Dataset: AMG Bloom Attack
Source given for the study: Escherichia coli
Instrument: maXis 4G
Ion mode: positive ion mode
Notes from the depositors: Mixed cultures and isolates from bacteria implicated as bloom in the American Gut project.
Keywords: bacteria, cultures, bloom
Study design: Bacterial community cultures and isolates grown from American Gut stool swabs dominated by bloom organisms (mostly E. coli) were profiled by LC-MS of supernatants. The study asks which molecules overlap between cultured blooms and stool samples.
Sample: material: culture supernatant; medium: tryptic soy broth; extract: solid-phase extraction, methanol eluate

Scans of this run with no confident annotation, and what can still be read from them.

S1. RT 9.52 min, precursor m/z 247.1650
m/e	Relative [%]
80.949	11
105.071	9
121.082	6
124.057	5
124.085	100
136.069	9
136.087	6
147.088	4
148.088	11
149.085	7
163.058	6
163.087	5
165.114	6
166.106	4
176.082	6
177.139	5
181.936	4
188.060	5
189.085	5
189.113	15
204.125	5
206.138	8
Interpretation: Best ion formula, uncertain: C12H19N6+. This scan alone may not settle the call. Estimated probability 0.90.

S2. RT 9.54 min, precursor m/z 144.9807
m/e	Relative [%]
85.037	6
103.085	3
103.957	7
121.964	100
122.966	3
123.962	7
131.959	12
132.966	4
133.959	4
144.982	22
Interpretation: Likely inorganic or metal-containing ion. Estimated probability 0.80.

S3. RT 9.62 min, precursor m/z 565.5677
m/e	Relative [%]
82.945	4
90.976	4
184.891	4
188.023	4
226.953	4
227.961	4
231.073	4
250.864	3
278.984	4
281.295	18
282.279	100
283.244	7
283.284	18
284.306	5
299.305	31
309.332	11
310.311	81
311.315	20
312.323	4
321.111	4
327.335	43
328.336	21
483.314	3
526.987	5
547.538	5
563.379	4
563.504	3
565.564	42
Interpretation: Fragment formulas: 310.311 C20H40NO+, 282.279 C18H36NO+. [M+H]+ of C36H72N2O2; a weak lead is N-[2-(hexadecanoylamino)ethyl]octadecanamide, CCCCCCCCCCCCCCCCCC(=O)NCCNC(=O)CCCCCCCCCCCCCCC or something close to it. Estimated probability 0.70.
Candidates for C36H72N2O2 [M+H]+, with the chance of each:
  N-[2-(hexadecanoylamino)ethyl]octadecanamide, CCCCCCCCCCCCCCCCCC(=O)NCCNC(=O)CCCCCCCCCCCCCCC, p=70%
  none of these, p=30%

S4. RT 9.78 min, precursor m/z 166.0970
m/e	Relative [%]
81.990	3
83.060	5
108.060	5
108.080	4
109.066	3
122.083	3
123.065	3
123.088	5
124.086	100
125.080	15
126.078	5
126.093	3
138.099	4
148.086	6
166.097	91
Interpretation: Precursor loses C2H2O to 124.086. Fragment formulas: 148.086 C8H10N3+, 124.086 C6H10N3+. C8H12N3O+; most likely C8H11N3O as [M+H]+. No structure assigned. Estimated probability 0.82.
Candidates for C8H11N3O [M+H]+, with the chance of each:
  CC(=O)Nc1ccc(C)c(N)n1 (in silico), p=8%
  CC(=O)Nc1cc(C)cc(N)n1 (in silico), p=4%
  CC(=O)Nc1nc(N)ccc1C (in silico), p=3%
  none of these, p=85%

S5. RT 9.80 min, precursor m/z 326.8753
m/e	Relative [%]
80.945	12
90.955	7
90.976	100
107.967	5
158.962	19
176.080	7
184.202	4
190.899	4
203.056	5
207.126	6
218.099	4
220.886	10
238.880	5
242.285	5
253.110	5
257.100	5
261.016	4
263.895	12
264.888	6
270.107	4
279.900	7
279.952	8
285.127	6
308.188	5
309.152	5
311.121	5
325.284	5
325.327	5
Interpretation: Likely inorganic or metal-containing ion. This scan alone may not settle the call. Estimated probability 0.76.

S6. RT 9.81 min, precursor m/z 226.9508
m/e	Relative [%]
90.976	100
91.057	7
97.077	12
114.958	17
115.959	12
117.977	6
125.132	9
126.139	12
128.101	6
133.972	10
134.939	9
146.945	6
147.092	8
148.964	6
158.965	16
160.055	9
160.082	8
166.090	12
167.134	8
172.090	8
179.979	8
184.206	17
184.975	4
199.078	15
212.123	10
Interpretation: Likely salt cluster ion: C3H3O6Na4+. This scan alone may not settle the call. Estimated probability 0.95.

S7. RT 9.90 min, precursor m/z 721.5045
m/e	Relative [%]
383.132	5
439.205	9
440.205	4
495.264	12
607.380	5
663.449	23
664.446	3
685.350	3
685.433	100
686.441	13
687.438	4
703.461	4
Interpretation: Best ion formula, uncertain: C44H70N2O4P+. Another ion of the same compound would help confirm this. Much of the strong signal is not assigned to this ion.

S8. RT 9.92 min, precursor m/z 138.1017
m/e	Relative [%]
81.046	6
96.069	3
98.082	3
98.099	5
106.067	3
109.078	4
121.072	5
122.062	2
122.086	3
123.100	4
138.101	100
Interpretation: Composition C7H12N3+; not identified further. This scan alone may not settle the call.

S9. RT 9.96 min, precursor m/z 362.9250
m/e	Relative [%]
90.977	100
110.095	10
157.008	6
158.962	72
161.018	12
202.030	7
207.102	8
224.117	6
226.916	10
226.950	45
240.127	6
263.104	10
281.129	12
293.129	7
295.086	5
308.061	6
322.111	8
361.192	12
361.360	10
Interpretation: Likely inorganic or metal-containing ion. Estimated probability 0.80.

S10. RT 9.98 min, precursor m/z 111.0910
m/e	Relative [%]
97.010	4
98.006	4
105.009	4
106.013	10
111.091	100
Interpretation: Best ion formula, uncertain: C6H11N2+.

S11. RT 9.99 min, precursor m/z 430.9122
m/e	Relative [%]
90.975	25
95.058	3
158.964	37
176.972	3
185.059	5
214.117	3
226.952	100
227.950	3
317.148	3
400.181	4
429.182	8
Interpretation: Likely inorganic or metal-containing ion. Estimated probability 0.80.

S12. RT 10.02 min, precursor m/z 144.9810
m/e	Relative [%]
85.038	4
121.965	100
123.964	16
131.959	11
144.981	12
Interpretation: Likely inorganic or metal-containing ion. Estimated probability 0.80.

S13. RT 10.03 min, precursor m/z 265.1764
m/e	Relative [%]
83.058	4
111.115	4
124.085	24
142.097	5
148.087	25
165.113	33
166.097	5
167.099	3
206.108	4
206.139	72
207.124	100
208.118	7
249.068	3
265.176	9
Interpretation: Tentative formulas, best first: C11H25N2O5+ 0.25.

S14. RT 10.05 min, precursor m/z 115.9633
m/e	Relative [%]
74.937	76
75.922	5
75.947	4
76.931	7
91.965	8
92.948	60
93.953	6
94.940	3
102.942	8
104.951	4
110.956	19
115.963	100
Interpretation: Likely inorganic or metal-containing ion. Estimated probability 0.80.

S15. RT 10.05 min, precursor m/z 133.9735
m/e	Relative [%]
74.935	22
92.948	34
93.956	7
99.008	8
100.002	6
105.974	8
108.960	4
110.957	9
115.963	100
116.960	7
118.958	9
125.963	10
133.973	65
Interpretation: Likely inorganic or metal-containing ion. Estimated probability 0.80.

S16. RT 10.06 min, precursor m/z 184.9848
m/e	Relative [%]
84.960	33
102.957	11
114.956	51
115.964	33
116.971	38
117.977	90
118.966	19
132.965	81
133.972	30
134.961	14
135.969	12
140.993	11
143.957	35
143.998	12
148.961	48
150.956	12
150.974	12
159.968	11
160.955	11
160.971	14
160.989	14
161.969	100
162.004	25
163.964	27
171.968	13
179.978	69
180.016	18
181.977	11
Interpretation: Likely inorganic or metal-containing ion. This scan alone may not settle the call. Estimated probability 0.78.

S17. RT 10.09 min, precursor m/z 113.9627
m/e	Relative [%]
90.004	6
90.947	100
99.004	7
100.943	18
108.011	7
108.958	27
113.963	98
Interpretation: Likely iron adduct ion: FeC2H4NO+. This scan alone may not settle the call. Estimated probability 0.89.

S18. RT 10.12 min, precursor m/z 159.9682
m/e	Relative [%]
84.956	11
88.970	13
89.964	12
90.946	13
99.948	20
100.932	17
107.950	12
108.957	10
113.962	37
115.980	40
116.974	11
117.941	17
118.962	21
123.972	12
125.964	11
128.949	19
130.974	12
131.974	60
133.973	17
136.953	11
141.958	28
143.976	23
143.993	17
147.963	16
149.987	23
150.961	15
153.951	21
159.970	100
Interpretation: Likely inorganic or metal-containing ion. This scan alone may not settle the call. Estimated probability 0.78.

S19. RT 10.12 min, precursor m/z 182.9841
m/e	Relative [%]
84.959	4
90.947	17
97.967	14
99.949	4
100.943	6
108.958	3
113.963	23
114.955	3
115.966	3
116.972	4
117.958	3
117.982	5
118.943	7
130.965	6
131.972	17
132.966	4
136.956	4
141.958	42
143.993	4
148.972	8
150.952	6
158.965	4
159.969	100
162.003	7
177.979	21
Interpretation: Likely inorganic or metal-containing ion. Estimated probability 0.80.
